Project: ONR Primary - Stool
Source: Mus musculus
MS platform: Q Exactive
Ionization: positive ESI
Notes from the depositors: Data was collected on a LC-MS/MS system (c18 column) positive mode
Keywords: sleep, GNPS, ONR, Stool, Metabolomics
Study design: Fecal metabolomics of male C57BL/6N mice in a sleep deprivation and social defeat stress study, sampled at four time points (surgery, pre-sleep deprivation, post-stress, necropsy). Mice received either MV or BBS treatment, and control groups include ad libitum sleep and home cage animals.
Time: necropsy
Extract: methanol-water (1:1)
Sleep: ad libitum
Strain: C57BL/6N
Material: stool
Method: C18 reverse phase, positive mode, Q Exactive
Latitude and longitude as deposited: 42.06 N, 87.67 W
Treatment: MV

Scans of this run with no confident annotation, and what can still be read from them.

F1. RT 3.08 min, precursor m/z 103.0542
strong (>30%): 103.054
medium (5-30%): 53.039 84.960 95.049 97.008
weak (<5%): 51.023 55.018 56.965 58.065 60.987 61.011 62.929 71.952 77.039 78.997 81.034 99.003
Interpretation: Best ion formula, uncertain: C8H7+. May be an in-source fragment.

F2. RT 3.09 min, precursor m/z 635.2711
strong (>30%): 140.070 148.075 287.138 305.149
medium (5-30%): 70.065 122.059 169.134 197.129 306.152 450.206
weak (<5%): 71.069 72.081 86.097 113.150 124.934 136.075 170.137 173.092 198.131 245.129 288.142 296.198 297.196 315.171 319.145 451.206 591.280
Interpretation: Best ion formula, uncertain: C31H41N2O12+. The selected precursor is its M+2 isotope peak.

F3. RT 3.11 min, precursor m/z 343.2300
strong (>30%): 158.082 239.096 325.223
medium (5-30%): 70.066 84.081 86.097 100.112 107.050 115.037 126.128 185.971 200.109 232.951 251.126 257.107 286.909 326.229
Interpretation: By mass alone: 126.128 C8H16N+, 107.050 C7H7O+, 100.112 C6H14N+, 86.097 C5H12N+, 84.081 C5H10N+, 70.066 C4H8N+.

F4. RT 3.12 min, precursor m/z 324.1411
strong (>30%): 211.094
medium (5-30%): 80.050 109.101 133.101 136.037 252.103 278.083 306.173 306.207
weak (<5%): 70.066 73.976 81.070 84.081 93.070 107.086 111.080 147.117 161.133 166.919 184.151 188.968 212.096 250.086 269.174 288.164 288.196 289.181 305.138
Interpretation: Best ion formula, uncertain: C14H23NNaO6+.
Annotated peaks: 211.094 C9H16NaO4+; 136.037 C5H7NNaO2+; 133.101 C10H13+; 109.101 C8H13+; 84.081 C5H10N+; 81.070 C6H9+; 80.050 C5H6N+

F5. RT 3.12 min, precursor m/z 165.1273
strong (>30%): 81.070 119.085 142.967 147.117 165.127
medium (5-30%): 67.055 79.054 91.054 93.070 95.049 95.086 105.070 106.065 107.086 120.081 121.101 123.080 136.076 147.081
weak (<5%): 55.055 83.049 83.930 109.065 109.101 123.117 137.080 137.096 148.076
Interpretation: Neutral losses: H2O to 147.117, C3H6 to 123.080, C2H6O to 119.085. By mass alone: 147.117 C11H15+, 137.096 C9H13O+, 123.117 C9H15+, 123.080 C8H11O+, 121.101 C9H13+, 120.081 C8H10N+, 119.085 C9H11+, 109.101 C8H13+, 109.065 C7H9O+, 107.086 C8H11+, 106.065 C7H8N+, 105.070 C8H9+, 95.086 C7H11+, 95.049 C6H7O+, 93.070 C7H9+, 91.054 C7H7+, 83.049 C5H7O+, 81.070 C6H9+, 79.054 C6H7+, 67.055 C5H7+, 55.055 C4H7+.

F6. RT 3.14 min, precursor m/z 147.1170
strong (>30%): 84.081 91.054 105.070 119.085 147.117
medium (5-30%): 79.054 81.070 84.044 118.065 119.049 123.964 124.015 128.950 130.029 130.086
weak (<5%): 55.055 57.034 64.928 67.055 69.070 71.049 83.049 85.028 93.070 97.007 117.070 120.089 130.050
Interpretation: Neutral losses: C2H4 to 119.085, C3H6 to 105.070, C4H8 to 91.054, C5H8 to 79.054. By mass alone: 119.085 C9H11+, 105.070 C8H9+, 91.054 C7H7+, 81.070 C6H9+, 79.054 C6H7+, 67.055 C5H7+, 55.055 C4H7+.

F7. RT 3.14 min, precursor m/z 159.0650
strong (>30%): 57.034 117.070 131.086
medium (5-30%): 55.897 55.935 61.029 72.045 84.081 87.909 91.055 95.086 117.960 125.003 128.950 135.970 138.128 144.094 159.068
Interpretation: By mass alone: 91.055 C7H7+, 61.029 C2H5O2+, 57.034 C3H5O+.

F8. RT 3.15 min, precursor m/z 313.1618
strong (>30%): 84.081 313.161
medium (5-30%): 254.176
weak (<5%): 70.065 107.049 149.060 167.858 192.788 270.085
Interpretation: By mass alone: 107.049 C7H7O+, 84.081 C5H10N+, 70.065 C4H8N+.
